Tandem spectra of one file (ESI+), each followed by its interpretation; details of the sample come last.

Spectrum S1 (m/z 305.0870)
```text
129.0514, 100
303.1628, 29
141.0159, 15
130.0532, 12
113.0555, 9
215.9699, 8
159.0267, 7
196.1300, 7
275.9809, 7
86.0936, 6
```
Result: Composition C12H17O9+; not identified further. This scan alone may not settle the call. Some main peaks are unassigned, so the spectrum may be mixed. RT 64 s.

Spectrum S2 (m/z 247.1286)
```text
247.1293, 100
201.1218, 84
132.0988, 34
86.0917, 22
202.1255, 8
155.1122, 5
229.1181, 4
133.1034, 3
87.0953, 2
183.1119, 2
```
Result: C10H19N2O5+; most likely C10H18N2O5 as [M+H]+. No structure assigned. This scan alone may not settle the call. RT 65 s.
Fragment ions: 201.1218 C9H17N2O3+ (loss of CH2O2) | 229.1181 C10H17N2O4+ (loss of H2O) | 247.1293 C10H19N2O5+ precursor

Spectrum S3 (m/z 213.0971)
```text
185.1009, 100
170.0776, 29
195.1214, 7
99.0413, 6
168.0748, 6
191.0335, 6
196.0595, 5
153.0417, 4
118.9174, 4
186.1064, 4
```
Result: Composition C8H13N4O3+; not identified further. This scan alone may not settle the call. RT 65 s.

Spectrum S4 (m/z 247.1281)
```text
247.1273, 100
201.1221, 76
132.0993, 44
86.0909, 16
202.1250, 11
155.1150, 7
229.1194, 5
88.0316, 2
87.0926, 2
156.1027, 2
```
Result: C10H19N2O5+; most likely C10H18N2O5 as [M+H]+. No structure assigned. This scan alone may not settle the call. RT 65 s.
Fragment ions: 201.1221 C9H17N2O3+ (loss of CH2O2) | 247.1273 C10H19N2O5+ precursor
Possible structures for C10H18N2O5 [M+H]+ (probability): Asp-Ile, CCC(C)C(NC(=O)C(N)CC(=O)O)C(=O)O, p=0.06 | aspartylleucine, CC(C)CC(NC(=O)C(N)CC(=O)O)C(=O)O, p=0.04 | none of these, p=0.90

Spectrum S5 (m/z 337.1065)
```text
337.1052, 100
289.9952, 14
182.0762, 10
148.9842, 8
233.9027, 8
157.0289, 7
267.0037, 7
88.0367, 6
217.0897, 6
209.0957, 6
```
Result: Ion formula probably C18H18NaO5+. This ion alone may not settle the call. RT 66 s.

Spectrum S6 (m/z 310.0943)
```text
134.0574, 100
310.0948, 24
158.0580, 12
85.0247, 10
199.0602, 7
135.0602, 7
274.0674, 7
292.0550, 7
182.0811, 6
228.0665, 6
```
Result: Ion formula probably C14H16NO7+. This scan alone may not settle the call. RT 66 s.
Fragment ions: 182.0811 C9H12NO3+ | 199.0602 C9H11O5+

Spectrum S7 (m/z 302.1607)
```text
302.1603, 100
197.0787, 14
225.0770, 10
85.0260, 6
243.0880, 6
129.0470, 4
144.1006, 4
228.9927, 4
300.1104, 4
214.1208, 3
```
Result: Ion formula probably C14H24NO6+. This scan alone may not settle the call. RT 66 s.

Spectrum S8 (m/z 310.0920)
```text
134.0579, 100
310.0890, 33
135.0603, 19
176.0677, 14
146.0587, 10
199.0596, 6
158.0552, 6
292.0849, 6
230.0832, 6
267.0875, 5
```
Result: C14H16NO7+; most likely C14H15NO7 as [M+H]+. No structure assigned. RT 67 s.
Fragment ions: 146.0587 C9H8NO+ | 199.0596 C9H11O5+ | 310.0890 C14H16NO7+ precursor
Possible structures for C14H15NO7 [M+H]+ (probability): Indoxyl-beta-glucuronide, O=C(O)C1OC(Oc2c[nH]c3ccccc23)C(O)C(O)C1O, p=0.20 | none of these, p=0.80

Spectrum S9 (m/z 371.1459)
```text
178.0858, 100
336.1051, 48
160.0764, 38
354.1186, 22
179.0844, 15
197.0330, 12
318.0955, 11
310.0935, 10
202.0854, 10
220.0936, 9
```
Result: Ion formula probably C16H23N2O8+. RT 69 s.
Fragment ions: 178.0858 C10H12NO2+ | 179.0844 C14H11+ | 202.0854 C12H12NO2+ | 318.0955 C16H16NO6+ (loss of 2 H2O + NH3) | 336.1051 C16H18NO7+ (loss of H2O + NH3) | 354.1186 C16H20NO8+ (loss of NH3)

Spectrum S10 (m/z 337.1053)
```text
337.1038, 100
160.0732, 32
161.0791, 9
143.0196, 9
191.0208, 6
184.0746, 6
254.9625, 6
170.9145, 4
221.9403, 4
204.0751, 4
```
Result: Composition C18H18NaO5+; not identified further. This ion alone may not settle the call. RT 69 s.

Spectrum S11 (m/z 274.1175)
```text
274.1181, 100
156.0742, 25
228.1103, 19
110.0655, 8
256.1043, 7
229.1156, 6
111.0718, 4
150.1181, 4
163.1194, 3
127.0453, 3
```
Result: Ion formula probably C14H16N3O3+. RT 71 s.

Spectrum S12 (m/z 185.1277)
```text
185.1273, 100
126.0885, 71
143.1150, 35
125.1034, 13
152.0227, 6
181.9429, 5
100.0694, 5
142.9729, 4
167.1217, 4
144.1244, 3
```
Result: Composition C9H17N2O2+; not identified further. This scan alone may not settle the call. Some main peaks are unassigned, so the spectrum may be mixed. RT 72 s.

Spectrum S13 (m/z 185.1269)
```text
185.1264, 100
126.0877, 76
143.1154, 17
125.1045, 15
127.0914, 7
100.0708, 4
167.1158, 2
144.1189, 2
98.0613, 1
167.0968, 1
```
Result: Ion formula probably C9H17N2O2+. This scan alone may not settle the call. Some main peaks are unassigned, so the spectrum may be mixed. RT 73 s.

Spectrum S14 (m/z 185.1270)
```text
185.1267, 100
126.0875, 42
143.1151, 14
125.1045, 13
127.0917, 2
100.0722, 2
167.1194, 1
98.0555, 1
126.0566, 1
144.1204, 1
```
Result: Ion formula probably C9H17N2O2+. This scan alone may not settle the call. RT 74 s.

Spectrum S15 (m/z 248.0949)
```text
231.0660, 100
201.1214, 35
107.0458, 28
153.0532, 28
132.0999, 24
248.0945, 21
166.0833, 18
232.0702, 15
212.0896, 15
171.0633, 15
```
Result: Ion formula probably C10H18NO4S+. This scan alone may not settle the call. RT 78 s.
Fragment ions: 153.0532 C8H9O3+ (loss of C2H9NOS) | 171.0633 C8H11O4+ (loss of C2H7NS) | 212.0896 C10H14NO4+ (loss of H4S) | 231.0660 C10H15O4S+ (loss of NH3) | 248.0945 C10H18NO4S+ precursor

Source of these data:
Source: Homo sapiens
MS platform: maXis
Material: urine
Clinical group: healthy
Title: DrugMetabolism
Tags: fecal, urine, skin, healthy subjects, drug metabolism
